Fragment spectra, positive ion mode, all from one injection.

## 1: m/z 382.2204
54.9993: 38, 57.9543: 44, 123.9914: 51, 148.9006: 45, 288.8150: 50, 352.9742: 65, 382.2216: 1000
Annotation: Ion formula probably C18H33NNaO6+. This ion alone may not settle the call. RT 182 s.

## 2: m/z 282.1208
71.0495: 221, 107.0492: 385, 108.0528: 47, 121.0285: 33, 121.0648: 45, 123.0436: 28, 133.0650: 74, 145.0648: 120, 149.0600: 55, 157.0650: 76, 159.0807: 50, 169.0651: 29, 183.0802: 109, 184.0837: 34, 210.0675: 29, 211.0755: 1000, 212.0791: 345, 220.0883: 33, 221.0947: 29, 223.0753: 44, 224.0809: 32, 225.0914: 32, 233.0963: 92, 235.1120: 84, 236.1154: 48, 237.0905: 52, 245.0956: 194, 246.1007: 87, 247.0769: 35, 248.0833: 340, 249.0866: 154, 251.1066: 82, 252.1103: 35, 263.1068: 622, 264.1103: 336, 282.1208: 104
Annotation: Probably not a sample metabolite as such: calcium adduct ion, CaC13H24NOS+. (p = 0.52). RT 184 s.

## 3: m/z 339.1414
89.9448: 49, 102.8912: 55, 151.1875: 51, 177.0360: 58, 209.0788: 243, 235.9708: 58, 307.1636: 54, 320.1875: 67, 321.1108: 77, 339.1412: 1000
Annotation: Ion formula probably C15H24NaO7+. RT 188 s.

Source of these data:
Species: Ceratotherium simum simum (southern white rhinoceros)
Acquired on: Q Exactive
Preparation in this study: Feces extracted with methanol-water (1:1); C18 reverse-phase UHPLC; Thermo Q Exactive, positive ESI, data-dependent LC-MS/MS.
This injection: setting: zoo; material: feces; method: C18 reverse phase, positive ESI, Q Exactive; health: healthy; latitude and longitude as deposited: 32.88 N, 117.23 W; extract: methanol-water (1:1); sex: female
Project: SD Zoo - Rhino fecal samples 2019
Accession: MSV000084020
